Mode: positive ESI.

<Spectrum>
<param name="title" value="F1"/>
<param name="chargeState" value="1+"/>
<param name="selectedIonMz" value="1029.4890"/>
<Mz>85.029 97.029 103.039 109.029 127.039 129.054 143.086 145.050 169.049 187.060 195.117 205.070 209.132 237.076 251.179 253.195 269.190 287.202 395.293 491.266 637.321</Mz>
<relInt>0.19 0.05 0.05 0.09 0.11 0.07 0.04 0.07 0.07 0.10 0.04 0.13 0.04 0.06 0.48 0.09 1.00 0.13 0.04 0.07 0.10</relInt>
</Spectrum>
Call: C50H77O22+; most likely C50H76O22 as [M+H]+. No structure assigned. Likely class: Steroids and steroid derivatives. Confidence 0.77. It comes off at 5.0 min.
Peak assignments: 85.029: C4H5O2+ | 97.029: C5H5O2+ | 103.039: C4H7O3+ | 109.029: C6H5O2+ | 127.039: C6H7O3+ | 129.054: C6H9O3+ | 143.086: C11H11+ | 145.050: C6H9O4+ | 169.049: C8H9O4+ | 187.060: C8H11O5+ | 195.117: C15H15+ | 205.070: C8H13O6+ | 209.132: C16H17+ | 237.076: C12H13O5+ | 251.179: C19H23+ | 253.195: C19H25+ | 269.190: C19H25O+ | 637.321: C33H49O12+

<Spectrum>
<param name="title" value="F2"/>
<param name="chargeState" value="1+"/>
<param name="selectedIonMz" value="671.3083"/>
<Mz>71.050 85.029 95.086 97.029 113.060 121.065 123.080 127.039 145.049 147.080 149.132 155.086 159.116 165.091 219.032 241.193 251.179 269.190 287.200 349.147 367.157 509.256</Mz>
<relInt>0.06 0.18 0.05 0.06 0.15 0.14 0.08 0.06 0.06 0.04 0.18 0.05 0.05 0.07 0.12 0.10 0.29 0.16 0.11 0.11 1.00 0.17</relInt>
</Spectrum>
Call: Neutral losses: C6H10O5 to 509.256. Small ions: 155.086 C12H11+, 149.132 C11H17+, 145.049 C6H9O4+, 127.039 C6H7O3+, 123.080 C8H11O+, 121.065 C8H9O+, 113.060 C6H9O2+, 97.029 C5H5O2+, 85.029 C4H5O2+. Formula: undetermined. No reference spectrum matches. It comes off at 5.0 min.

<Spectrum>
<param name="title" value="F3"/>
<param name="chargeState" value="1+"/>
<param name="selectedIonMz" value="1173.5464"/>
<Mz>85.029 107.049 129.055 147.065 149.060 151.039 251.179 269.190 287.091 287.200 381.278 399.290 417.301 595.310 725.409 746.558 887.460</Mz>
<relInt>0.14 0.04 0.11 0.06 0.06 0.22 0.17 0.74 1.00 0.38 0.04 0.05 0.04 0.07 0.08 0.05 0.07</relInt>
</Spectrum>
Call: Small ions: 151.039 C8H7O3+, 129.055 C6H9O3+, 85.029 C4H5O2+. Formula: undetermined. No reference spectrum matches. It comes off at 5.1 min.

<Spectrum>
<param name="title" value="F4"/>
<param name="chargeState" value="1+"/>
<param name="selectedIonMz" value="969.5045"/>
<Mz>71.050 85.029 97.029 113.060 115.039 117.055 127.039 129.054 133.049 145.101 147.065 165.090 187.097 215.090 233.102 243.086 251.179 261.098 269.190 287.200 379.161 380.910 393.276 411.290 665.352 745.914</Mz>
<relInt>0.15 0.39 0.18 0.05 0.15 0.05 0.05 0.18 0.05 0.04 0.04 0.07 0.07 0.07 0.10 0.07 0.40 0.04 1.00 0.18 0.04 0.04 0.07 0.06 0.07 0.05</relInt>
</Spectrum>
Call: Best ion formula, uncertain: C49H77O19+. Confidence 0.80. It comes off at 5.1 min.
Peak assignments: 71.050: C4H7O+ | 85.029: C4H5O2+ | 97.029: C5H5O2+ | 113.060: C6H9O2+ | 115.039: C5H7O3+ | 117.055: C5H9O3+ | 127.039: C6H7O3+ | 129.054: C6H9O3+ | 133.049: C5H9O4+ | 145.101: C11H13+ | 147.065: C6H11O4+ | 165.090: C10H13O2+ | 187.097: C9H15O4+ | 233.102: C10H17O6+ | 243.086: C11H15O6+ | 251.179: C19H23+ | 261.098: C11H17O7+ | 269.190: C19H25O+ | 287.200: C19H27O2+ | 379.161: C16H27O10+ | 411.290: C27H39O3+ | 665.352: C35H53O12+

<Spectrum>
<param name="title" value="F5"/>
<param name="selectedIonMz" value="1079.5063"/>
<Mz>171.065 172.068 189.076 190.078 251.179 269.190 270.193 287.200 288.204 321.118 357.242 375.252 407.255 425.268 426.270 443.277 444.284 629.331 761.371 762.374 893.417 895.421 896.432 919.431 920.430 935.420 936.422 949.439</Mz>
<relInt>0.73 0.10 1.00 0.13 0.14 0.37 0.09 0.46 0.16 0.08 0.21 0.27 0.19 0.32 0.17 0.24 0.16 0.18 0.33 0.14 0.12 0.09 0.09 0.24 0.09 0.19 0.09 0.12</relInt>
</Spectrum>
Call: Best ion formula, uncertain: C52H80NaO22+. Another ion of the same compound would help confirm this. Confidence 0.66. It comes off at 5.1 min.
Peak assignments: 171.065: C8H11O4+ | 189.076: C8H13O5+ | 251.179: C19H23+ | 269.190: C19H25O+ | 287.200: C19H27O2+ | 321.118: C13H21O9+ | 357.242: C23H33O3+ | 375.252: C21H36NaO4+ | 407.255: C25H36NaO3+ | 425.268: C27H37O4+ | 443.277: C25H40NaO5+ | 444.284: C25H41NaO5+• | 761.371: C38H58NaO14+ | 949.439: C46H70NaO19+

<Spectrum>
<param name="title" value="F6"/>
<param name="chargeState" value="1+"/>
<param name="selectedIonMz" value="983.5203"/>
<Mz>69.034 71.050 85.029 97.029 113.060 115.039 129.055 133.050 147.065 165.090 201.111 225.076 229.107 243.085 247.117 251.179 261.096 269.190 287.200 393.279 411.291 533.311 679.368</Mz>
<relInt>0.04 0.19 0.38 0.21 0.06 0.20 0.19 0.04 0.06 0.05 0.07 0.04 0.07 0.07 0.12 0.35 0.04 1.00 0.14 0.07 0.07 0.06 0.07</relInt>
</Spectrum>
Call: C50H79O19+; most likely C50H78O19 as [M+H]+. No structure assigned. Likely class: Steroids and steroid derivatives. Confidence 0.80. It comes off at 5.2 min.
Peak assignments: 69.034: C4H5O+ | 71.050: C4H7O+ | 85.029: C4H5O2+ | 97.029: C5H5O2+ | 113.060: C6H9O2+ | 115.039: C5H7O3+ | 129.055: C6H9O3+ | 133.050: C5H9O4+ | 147.065: C6H11O4+ | 165.090: C10H13O2+ | 201.111: C10H17O4+ | 225.076: C11H13O5+ | 229.107: C11H17O5+ | 247.117: C11H19O6+ | 251.179: C19H23+ | 261.096: C11H17O7+ | 269.190: C19H25O+ | 287.200: C19H27O2+ | 393.279: C27H37O2+ | 411.291: C27H39O3+ | 679.368: C36H55O12+

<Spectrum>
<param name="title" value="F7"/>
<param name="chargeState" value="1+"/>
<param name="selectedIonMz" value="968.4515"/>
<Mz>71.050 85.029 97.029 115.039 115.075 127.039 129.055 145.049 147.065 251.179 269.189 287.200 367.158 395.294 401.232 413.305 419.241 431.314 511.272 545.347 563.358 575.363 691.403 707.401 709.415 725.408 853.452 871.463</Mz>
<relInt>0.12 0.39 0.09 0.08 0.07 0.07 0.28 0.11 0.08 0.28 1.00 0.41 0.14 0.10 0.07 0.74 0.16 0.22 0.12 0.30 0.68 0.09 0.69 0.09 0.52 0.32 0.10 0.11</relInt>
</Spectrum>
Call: Best ion formula, uncertain: C44H74NO20S+. Confidence 0.58. It comes off at 5.2 min.
Peak assignments: 71.050: C4H7O+ | 85.029: C4H5O2+ | 97.029: C5H5O2+ | 115.039: C5H7O3+ | 115.075: C6H11O2+ | 127.039: C6H7O3+ | 129.055: C6H9O3+ | 145.049: C6H9O4+ | 147.065: C6H11O4+ | 251.179: C19H23+ | 269.189: C19H25O+ | 287.200: C19H27O2+ | 367.158: C19H27O5S+ | 395.294: C27H39O2+ | 401.232: C24H33O5+ | 413.305: C27H41O3+ | 419.241: C28H35OS+ | 511.272: C27H43O7S+ | 545.347: C32H49O7+ | 563.358: C32H51O8+ | 725.408: C42H61O8S+

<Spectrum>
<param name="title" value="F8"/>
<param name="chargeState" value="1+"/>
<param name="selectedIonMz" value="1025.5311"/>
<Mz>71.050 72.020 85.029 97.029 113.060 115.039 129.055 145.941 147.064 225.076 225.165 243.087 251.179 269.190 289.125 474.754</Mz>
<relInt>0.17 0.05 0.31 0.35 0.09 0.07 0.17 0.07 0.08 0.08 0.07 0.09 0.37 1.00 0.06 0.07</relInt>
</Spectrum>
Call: Best ion formula, uncertain: C52H81O20+. Confidence 0.75. It comes off at 5.3 min.
Peak assignments: 71.050: C4H7O+ | 85.029: C4H5O2+ | 97.029: C5H5O2+ | 113.060: C6H9O2+ | 115.039: C5H7O3+ | 129.055: C6H9O3+ | 225.076: C11H13O5+ | 225.165: C17H21+ | 243.087: C11H15O6+ | 251.179: C19H23+ | 269.190: C19H25O+

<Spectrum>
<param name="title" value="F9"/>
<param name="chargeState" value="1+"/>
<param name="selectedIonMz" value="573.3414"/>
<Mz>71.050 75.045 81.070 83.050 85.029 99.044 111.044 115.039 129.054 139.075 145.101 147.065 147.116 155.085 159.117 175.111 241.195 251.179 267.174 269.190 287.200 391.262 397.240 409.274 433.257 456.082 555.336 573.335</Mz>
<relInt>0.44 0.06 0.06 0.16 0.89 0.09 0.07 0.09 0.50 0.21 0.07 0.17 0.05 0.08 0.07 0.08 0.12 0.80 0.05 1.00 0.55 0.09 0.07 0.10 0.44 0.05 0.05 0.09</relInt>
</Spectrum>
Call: C33H49O8+; most likely C33H48O8 as [M+H]+. No structure assigned. Likely class: Steroids and steroid derivatives. Confidence 0.84. It comes off at 5.4 min.
Peak assignments: 71.050: C4H7O+ | 75.045: C3H7O2+ | 81.070: C6H9+ | 83.050: C5H7O+ | 85.029: C4H5O2+ | 99.044: C5H7O2+ | 111.044: C6H7O2+ | 115.039: C5H7O3+ | 129.054: C6H9O3+ | 139.075: C8H11O2+ | 145.101: C11H13+ | 147.065: C6H11O4+ | 147.116: C11H15+ | 155.085: C12H11+ | 159.117: C12H15+ | 175.111: C12H15O+ | 241.195: C18H25+ | 251.179: C19H23+ | 267.174: C19H23O+ | 269.190: C19H25O+ | 287.200: C19H27O2+ | 409.274: C27H37O3+ | 433.257: C25H37O6+

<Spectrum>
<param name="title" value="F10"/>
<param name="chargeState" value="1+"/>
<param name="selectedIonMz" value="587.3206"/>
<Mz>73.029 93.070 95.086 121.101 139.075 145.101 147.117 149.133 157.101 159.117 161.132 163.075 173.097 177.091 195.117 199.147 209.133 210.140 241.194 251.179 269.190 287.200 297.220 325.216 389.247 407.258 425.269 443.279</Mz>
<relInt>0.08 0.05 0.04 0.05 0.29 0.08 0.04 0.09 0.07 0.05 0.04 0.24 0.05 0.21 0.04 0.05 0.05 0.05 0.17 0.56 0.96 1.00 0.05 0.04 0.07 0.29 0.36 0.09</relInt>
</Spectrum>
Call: Best ion formula, uncertain: C33H47O9+. Confidence 0.76. It comes off at 5.4 min.
Peak assignments: 73.029: C3H5O2+ | 93.070: C7H9+ | 95.086: C7H11+ | 121.101: C9H13+ | 139.075: C8H11O2+ | 145.101: C11H13+ | 147.117: C11H15+ | 149.133: C11H17+ | 157.101: C12H13+ | 159.117: C12H15+ | 161.132: C12H17+ | 163.075: C10H11O2+ | 173.097: C12H13O+ | 177.091: C11H13O2+ | 195.117: C15H15+ | 209.133: C16H17+ | 241.194: C18H25+ | 251.179: C19H23+ | 269.190: C19H25O+ | 287.200: C19H27O2+ | 325.216: C22H29O2+ | 389.247: C27H33O2+ | 407.258: C27H35O3+ | 425.269: C27H37O4+ | 443.279: C27H39O5+

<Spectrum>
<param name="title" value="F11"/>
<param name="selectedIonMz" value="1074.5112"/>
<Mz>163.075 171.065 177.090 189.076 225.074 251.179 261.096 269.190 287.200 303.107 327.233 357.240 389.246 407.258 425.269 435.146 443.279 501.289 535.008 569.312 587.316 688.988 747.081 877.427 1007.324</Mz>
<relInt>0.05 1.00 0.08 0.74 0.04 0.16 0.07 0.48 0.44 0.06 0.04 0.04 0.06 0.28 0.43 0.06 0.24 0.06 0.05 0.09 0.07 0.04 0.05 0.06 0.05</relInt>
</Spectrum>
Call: Best ion formula, uncertain: C51H80NO23+. Confidence 0.53. It comes off at 5.6 min.
Peak assignments: 163.075: C10H11O2+ | 171.065: C8H11O4+ | 177.090: C11H13O2+ | 189.076: C8H13O5+ | 251.179: C19H23+ | 269.190: C19H25O+ | 287.200: C19H27O2+ | 303.107: C13H19O8+ | 407.258: C27H35O3+ | 425.269: C27H37O4+ | 443.279: C27H39O5+ | 877.427: C38H69O22+

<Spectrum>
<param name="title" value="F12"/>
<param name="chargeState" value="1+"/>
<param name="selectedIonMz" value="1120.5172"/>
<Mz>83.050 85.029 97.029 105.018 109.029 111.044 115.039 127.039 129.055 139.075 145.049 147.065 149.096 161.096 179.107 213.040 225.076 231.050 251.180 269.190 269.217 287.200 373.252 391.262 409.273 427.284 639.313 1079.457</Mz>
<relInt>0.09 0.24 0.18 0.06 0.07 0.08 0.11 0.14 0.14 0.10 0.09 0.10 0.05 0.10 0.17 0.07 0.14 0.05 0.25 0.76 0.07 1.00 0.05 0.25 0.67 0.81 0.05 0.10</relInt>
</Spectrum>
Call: C52H82NO25+; most likely C52H78O25 as [M+NH4]+. No structure assigned. Likely class: Steroids and steroid derivatives. Confidence 0.89. It comes off at 5.6 min.
Peak assignments: 83.050: C5H7O+ | 85.029: C4H5O2+ | 97.029: C5H5O2+ | 105.018: C3H5O4+ | 109.029: C6H5O2+ | 111.044: C6H7O2+ | 115.039: C5H7O3+ | 127.039: C6H7O3+ | 129.055: C6H9O3+ | 139.075: C8H11O2+ | 145.049: C6H9O4+ | 147.065: C6H11O4+ | 149.096: C10H13O+ | 161.096: C11H13O+ | 179.107: C11H15O2+ | 213.040: C9H9O6+ | 225.076: C11H13O5+ | 231.050: C9H11O7+ | 251.180: C19H23+ | 269.190: C19H25O+ | 287.200: C19H27O2+ | 373.252: C27H33O+ | 391.262: C27H35O2+ | 409.273: C27H37O3+ | 427.284: C27H39O4+

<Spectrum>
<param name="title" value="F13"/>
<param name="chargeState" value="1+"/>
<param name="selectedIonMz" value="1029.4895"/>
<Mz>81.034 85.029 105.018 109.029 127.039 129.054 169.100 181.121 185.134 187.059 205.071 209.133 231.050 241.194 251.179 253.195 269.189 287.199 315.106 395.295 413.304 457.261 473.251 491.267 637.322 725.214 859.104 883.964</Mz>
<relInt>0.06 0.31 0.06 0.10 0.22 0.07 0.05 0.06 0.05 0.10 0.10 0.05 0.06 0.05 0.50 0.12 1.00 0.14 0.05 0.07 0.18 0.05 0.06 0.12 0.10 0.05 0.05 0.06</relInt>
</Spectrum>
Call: C50H77O22+; most likely C50H76O22 as [M+H]+. No structure assigned. Likely class: Steroids and steroid derivatives. Confidence 0.76. It comes off at 5.6 min.
Peak assignments: 81.034: C5H5O+ | 85.029: C4H5O2+ | 105.018: C3H5O4+ | 109.029: C6H5O2+ | 127.039: C6H7O3+ | 129.054: C6H9O3+ | 169.100: C13H13+ | 181.121: C11H17O2+ | 187.059: C8H11O5+ | 205.071: C8H13O6+ | 209.133: C16H17+ | 231.050: C9H11O7+ | 251.179: C19H23+ | 253.195: C19H25+ | 269.189: C19H25O+ | 395.295: C27H39O2+ | 413.304: C27H41O3+ | 637.322: C33H49O12+ | 725.214: C29H41O21+

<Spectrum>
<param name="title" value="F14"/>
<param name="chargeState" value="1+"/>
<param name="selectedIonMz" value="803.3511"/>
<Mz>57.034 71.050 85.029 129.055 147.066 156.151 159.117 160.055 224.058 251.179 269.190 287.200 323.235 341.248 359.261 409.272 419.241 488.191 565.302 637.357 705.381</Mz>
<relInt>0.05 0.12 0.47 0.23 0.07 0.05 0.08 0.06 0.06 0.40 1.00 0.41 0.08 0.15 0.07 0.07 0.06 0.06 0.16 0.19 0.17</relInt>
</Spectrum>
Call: Small ions: 159.117 C12H15+, 147.066 C6H11O4+, 129.055 C6H9O3+, 85.029 C4H5O2+, 71.050 C4H7O+. Formula: undetermined. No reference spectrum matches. It comes off at 5.9 min.

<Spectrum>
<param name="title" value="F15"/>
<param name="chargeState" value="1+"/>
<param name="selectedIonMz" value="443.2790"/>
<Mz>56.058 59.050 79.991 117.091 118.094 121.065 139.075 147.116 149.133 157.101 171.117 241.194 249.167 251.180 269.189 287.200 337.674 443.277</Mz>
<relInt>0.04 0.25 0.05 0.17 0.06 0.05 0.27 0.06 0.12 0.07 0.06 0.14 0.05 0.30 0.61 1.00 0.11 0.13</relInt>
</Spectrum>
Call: C27H39O5+; most likely C27H38O5 as [M+H]+. No structure assigned. Confidence 0.83. It comes off at 6.2 min.
Chance of each structure for C27H38O5 [M+H]+: 11% C=C1COC2(OC3CC4C5CC=C6CC(O)CC(O)C6(C)C5CCC4(C)C3C2C)C(=O)C1 (in silico) | 89% not listed
Peak assignments: 59.050: C3H7O+ | 117.091: C6H13O2+ | 121.065: C8H9O+ | 139.075: C8H11O2+ | 147.116: C11H15+ | 149.133: C11H17+ | 157.101: C12H13+ | 171.117: C13H15+ | 241.194: C18H25+ | 251.180: C19H23+ | 269.189: C19H25O+ | 287.200: C19H27O2+ | 443.277: C27H39O5+ (precursor)

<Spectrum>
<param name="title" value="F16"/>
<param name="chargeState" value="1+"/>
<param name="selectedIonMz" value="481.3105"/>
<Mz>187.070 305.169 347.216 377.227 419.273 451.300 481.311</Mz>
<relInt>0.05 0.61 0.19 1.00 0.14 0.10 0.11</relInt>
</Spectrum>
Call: Ranked ion formulas (unconfirmed): C24H50O5PS+ (85% of fragment height). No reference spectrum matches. It comes off at 7.7 min.

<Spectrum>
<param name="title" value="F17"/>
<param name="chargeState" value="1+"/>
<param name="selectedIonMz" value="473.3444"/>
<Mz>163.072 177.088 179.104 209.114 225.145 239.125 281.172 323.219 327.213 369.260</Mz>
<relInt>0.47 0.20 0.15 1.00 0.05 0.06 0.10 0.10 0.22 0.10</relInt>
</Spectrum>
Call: Best ion formula, uncertain: C24H50NaO7+. Another ion of the same compound would help confirm this. Confidence 0.60. It comes off at 8.0 min.
Peak assignments: 225.145: C11H22NaO3+ | 327.213: C16H32NaO5+ | 369.260: C19H38NaO5+

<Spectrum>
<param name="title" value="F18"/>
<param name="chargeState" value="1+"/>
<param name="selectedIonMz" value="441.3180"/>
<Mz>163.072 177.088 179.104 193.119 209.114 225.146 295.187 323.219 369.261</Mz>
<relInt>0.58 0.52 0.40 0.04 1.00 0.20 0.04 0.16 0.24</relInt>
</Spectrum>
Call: Formula: undetermined. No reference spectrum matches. It comes off at 8.0 min.

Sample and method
Organism: Ruscus aculeatus
Instrument: Orbitrap Fusion
Run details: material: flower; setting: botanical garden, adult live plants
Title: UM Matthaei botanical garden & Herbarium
